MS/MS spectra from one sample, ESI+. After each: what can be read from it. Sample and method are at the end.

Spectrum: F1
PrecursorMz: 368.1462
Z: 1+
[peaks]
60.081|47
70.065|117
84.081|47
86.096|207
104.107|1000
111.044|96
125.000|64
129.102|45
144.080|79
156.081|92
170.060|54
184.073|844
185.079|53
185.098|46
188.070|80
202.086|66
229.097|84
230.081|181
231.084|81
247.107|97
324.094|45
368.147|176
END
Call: Tentatively the lipid LPC 6:1;O2 (C14H28NO9P, [M+H-H2O]+). RT = 0.5 min.
Peaks: m/z 60.081 C3H10N+; m/z 70.065 C4H8N+; m/z 84.081 C5H10N+; m/z 86.096 C5H12N+; m/z 104.107 C5H14NO+; m/z 111.044 C6H7O2+; m/z 125.000 C2H6O4P+; m/z 144.080 C10H10N+; m/z 156.081 C11H10N+; m/z 170.060 C11H8NO+; m/z 184.073 C5H15NO4P+; m/z 188.070 C11H10NO2+; m/z 202.086 C12H12NO2+; m/z 230.081 C13H12NO3+; m/z 368.147 C14H27NO8P+ precursor

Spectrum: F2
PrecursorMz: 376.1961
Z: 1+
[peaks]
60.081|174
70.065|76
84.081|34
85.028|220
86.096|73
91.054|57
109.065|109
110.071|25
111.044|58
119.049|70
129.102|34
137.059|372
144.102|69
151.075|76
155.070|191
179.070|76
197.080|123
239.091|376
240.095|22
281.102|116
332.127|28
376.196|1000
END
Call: The ion is C17H30NO8+. RT = 0.5 min.
Peaks: m/z 60.081 C3H10N+; m/z 70.065 C4H8N+; m/z 84.081 C5H10N+; m/z 85.028 C4H5O2+; m/z 86.096 C5H12N+; m/z 91.054 C7H7+; m/z 109.065 C7H9O+; m/z 111.044 C6H7O2+; m/z 119.049 C8H7O+; m/z 137.059 C8H9O2+; m/z 144.102 C7H14NO2+; m/z 151.075 C9H11O2+; m/z 155.070 C8H11O3+; m/z 179.070 C10H11O3+; m/z 197.080 C10H13O4+; m/z 281.102 C14H17O6+ (C3H13NO2 lost); m/z 376.196 C17H30NO8+ precursor

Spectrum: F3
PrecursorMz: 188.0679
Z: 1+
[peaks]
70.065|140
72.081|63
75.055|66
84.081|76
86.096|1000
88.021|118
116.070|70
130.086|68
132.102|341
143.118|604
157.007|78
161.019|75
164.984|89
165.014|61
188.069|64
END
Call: The ion is C9H11NNaO2+. Another ion of the same compound would help confirm this. Much of the strong signal is not assigned to this ion. RT = 0.5 min

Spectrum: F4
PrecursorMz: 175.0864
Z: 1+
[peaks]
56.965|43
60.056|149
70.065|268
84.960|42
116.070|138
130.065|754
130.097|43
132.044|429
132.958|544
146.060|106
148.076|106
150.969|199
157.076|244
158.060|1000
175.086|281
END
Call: Likely formula C10H10N2O ([M+H]+, ion C10H11N2O+). RT = 0.5 min.
Peaks: m/z 70.065 C4H8N+; m/z 130.065 C9H8N+ (CH3NO lost); m/z 132.044 C8H6NO+ (C2H5N lost); m/z 146.060 C9H8NO+ (CH3N lost); m/z 148.076 C9H10NO+ (HCN lost); m/z 157.076 C10H9N2+ (H2O lost); m/z 158.060 C10H8NO+ (NH3 lost); m/z 175.086 C10H11N2O+ precursor

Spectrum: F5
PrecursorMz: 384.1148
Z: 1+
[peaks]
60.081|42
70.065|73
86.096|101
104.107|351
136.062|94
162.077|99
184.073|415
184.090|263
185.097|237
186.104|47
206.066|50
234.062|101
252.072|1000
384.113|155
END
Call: Neutral losses: C5H8O4 to 252.072. Low-mass fragments fit 136.062 C5H6N5+, 104.107 C5H14NO+, 86.096 C5H12N+, 70.065 C4H8N+. Often a marker: 104.107 (choline); isomers are possible. Formula: undetermined. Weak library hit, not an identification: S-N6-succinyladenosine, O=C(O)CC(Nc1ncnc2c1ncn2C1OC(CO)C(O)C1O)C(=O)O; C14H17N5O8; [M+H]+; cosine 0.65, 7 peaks. RT = 0.6 min

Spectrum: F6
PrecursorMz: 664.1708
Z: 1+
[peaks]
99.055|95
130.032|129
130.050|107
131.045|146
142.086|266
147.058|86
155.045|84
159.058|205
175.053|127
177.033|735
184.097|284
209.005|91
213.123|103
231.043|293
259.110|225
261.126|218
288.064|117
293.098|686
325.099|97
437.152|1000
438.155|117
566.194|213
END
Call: Neutral losses: H3PO4 to 566.194. Low-mass fragments fit 155.045 C6H7N2O3+, 142.086 C7H12NO2+, 130.050 C5H8NO3+, 99.055 C4H7N2O+. Formula: undetermined. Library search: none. RT = 0.6 min

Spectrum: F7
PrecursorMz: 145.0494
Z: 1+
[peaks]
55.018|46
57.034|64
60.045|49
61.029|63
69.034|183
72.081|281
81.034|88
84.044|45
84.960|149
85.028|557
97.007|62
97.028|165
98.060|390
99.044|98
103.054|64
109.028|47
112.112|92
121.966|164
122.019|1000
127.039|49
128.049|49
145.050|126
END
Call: The ion is C6H9O4+. Much of the strong signal is not assigned to this ion. RT = 0.5 min

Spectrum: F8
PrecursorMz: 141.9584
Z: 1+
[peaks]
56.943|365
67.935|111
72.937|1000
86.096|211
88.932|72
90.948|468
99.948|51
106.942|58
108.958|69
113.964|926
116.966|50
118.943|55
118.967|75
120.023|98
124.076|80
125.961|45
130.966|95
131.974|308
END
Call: Likely inorganic or metal-containing ion. RT = 0.6 min

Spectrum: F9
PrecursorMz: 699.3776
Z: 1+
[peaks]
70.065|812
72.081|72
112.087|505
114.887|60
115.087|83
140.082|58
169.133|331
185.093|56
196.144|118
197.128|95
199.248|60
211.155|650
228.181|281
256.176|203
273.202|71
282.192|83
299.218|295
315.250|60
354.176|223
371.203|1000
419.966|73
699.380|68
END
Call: Low-mass fragments fit 169.133 C9H17N2O+, 115.087 C5H11N2O+, 112.087 C5H10N3+, 72.081 C4H10N+, 70.065 C4H8N+. Often a marker: 70.065 (proline immonium); isomers are possible. Formula: undetermined. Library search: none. RT = 0.6 min

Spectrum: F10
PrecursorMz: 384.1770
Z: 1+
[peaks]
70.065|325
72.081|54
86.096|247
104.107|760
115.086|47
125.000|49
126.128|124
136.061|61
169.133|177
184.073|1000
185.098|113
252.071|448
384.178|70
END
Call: Tentatively the lipid LPC 7:1;O (C15H30NO8P, [M+H]+). This scan alone may not settle the call. RT = 0.7 min.
Peaks: m/z 70.065 C4H8N+; m/z 72.081 C4H10N+; m/z 86.096 C5H12N+; m/z 104.107 C5H14NO+; m/z 125.000 C2H6O4P+; m/z 126.128 C8H16N+; m/z 184.073 C5H15NO4P+; m/z 384.178 C15H31NO8P+ precursor

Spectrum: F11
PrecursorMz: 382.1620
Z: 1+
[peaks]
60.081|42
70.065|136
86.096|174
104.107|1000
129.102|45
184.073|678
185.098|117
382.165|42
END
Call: Low-mass fragments fit 104.107 C5H14NO+, 86.096 C5H12N+, 70.065 C4H8N+. Often a marker: 104.107 (choline); isomers are possible. Formula: undetermined. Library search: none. RT = 0.7 min

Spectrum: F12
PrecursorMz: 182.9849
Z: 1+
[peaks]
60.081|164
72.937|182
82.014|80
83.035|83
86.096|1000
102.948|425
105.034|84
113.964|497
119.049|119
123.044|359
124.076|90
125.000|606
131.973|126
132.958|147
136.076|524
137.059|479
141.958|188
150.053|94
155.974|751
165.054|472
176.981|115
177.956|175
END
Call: Likely inorganic or metal-containing ion. RT = 0.6 min

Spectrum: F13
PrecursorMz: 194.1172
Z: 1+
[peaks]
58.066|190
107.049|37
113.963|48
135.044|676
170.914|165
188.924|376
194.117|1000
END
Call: Tentatively (4-carboxyphenyl)methyl-trimethylazanium, C[N+](C)(C)Cc1ccc(C(=O)O)cc1 or a related isomer (C11H16NO2, [M]+). RT = 0.6 min.
Peaks: m/z 58.066 C3H8N+; m/z 107.049 C7H7O+ (C4H9NO lost); m/z 135.044 C8H7O2+ (C3H9N lost); m/z 194.117 C11H16NO2+ precursor
Possible structures for C11H16NO2 [M]+ (probability): (4-carboxyphenyl)methyl-trimethylazanium, C[N+](C)(C)Cc1ccc(C(=O)O)cc1 (0.39); (3-carboxyphenyl)methyl-trimethylazanium, C[N+](C)(C)Cc1cccc(C(=O)O)c1 (0.03); something else (0.58)

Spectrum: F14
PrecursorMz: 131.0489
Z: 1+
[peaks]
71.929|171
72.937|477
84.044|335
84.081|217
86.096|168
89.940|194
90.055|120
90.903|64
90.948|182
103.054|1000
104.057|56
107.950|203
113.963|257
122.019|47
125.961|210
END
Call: Neutral losses: CO to 103.054. Low-mass fragments fit 103.054 C8H7+, 84.081 C5H10N+. Often a marker: 84.081 (lysine or pipecolate immonium); isomers are possible. Formula: undetermined. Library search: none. RT = 0.5 min

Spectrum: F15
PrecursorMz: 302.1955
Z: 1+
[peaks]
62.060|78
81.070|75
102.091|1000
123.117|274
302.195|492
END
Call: Tentatively CC1(C)CC(OC(=O)CCC(=O)O)CC(C)(C)N1CCO (C15H27NO5, [M+H]+). RT = 0.7 min.
Peaks: m/z 62.060 C2H8NO+; m/z 81.070 C6H9+; m/z 102.091 C5H12NO+; m/z 123.117 C9H15+; m/z 302.195 C15H28NO5+ precursor
Possible structures for C15H27NO5 [M+H]+ (probability): CC1(C)CC(OC(=O)CCC(=O)O)CC(C)(C)N1CCO (0.66); CC1(C)CC(O)CC(C)(C)N1CCOC(=O)CCC(=O)O (0.05); CCON1C(C)(C)CC(OC(=O)CCC(=O)O)CC1(C)C (0.04); CC(O)N1C(C)(C)CC(OC(=O)CCC(=O)O)CC1(C)C (0.03); something else (0.22)

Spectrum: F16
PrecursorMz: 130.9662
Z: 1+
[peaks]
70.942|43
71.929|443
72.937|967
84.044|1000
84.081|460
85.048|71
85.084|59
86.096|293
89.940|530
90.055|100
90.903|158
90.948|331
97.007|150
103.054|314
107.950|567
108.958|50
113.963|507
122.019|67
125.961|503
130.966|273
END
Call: Likely inorganic or metal-containing ion. RT = 0.6 min

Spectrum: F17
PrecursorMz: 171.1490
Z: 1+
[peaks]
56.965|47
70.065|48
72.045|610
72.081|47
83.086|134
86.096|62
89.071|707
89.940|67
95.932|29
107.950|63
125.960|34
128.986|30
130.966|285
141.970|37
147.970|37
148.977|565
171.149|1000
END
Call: Tentatively 3-Cyclohexyl-1,1-dimethylurea, CN(C)C(=O)NC1CCCCC1 (C9H18N2O, [M+H]+). RT = 0.6 min.
Peaks: m/z 70.065 C4H8N+; m/z 72.045 C3H6NO+ (C6H13N lost); m/z 72.081 C4H10N+ (C5H9NO lost); m/z 83.086 C6H11+ (C3H8N2O lost); m/z 86.096 C5H12N+ (C4H7NO lost); m/z 89.071 C3H9N2O+ (C6H10 lost); m/z 171.149 C9H19N2O+ precursor
Possible structures for C9H18N2O [M+H]+ (probability): 3-Cyclohexyl-1,1-dimethylurea, CN(C)C(=O)NC1CCCCC1 (0.58); something else (0.42)

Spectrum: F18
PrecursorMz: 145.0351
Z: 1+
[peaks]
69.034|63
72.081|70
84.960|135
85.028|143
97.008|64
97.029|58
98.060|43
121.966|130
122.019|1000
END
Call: Low-mass fragments fit 85.028 C4H5O2+. Formula: undetermined. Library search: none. RT = 0.6 min

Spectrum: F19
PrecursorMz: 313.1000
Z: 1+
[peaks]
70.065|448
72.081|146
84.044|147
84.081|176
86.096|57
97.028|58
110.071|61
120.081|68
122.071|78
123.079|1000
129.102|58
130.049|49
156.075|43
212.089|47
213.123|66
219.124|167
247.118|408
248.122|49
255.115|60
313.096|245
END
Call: Low-mass fragments fit 129.102 C6H13N2O+, 122.071 C6H8N3+, 120.081 C8H10N+, 110.071 C5H8N3+, 97.028 C5H5O2+, 86.096 C5H12N+, 84.081 C5H10N+, 84.044 C4H6NO+, 72.081 C4H10N+, 70.065 C4H8N+. Often a marker: 84.081 (lysine or pipecolate immonium), 70.065 (proline immonium); isomers are possible. Formula: undetermined. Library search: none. RT = 0.5 min

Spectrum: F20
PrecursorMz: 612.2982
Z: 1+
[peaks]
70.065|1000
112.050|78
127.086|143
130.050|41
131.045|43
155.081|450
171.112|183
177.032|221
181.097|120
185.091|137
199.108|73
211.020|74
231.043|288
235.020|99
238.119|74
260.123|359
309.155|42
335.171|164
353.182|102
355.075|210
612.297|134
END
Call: Likely formula C26H41N7O10 ([M+H]+, ion C26H42N7O10+). RT = 0.5 min.
Peaks: m/z 70.065 C4H8N+; m/z 112.050 C4H6N3O+; m/z 127.086 C6H11N2O+; m/z 130.050 C5H8NO3+; m/z 131.045 C4H7N2O3+; m/z 155.081 C7H11N2O2+; m/z 171.112 C8H15N2O2+; m/z 181.097 C9H13N2O2+; m/z 185.091 C8H13N2O3+; m/z 199.108 C9H15N2O3+; m/z 238.119 C11H16N3O3+; m/z 260.123 C10H18N3O5+; m/z 335.171 C16H23N4O4+; m/z 353.182 C16H25N4O5+; m/z 355.075 C12H13N5O8+•; m/z 612.297 C26H42N7O10+ precursor

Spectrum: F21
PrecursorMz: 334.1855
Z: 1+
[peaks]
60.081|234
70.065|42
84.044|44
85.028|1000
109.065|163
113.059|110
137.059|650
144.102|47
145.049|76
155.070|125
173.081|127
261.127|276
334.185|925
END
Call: Tentatively the lipid CAR 8:1;O3 (C15H27NO7, [M+H]+). RT = 0.6 min.
Peaks: m/z 60.081 C3H10N+; m/z 70.065 C4H8N+; m/z 84.044 C4H6NO+; m/z 85.028 C4H5O2+; m/z 109.065 C7H9O+; m/z 113.059 C6H9O2+; m/z 137.059 C8H9O2+; m/z 144.102 C7H14NO2+; m/z 145.049 C6H9O4+; m/z 155.070 C8H11O3+; m/z 173.081 C8H13O4+; m/z 334.185 C15H28NO7+ precursor

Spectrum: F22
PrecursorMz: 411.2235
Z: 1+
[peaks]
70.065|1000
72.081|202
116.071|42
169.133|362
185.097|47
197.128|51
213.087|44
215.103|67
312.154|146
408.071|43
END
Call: Best ion formula, uncertain: C19H31N4O6+. RT = 0.7 min.
Peaks: m/z 70.065 C4H8N+; m/z 72.081 C4H10N+; m/z 116.071 C5H10NO2+; m/z 169.133 C9H17N2O+; m/z 197.128 C10H17N2O2+; m/z 213.087 C9H13N2O4+; m/z 215.103 C9H15N2O4+; m/z 312.154 C14H22N3O5+ (C5H9NO lost)

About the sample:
Source: Mus musculus
MS platform: Q Exactive
Preparation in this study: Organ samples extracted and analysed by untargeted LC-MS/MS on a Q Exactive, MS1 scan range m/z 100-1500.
Material: liver
Sex: female
Title: ABX 3D Mouse Plates 22-28
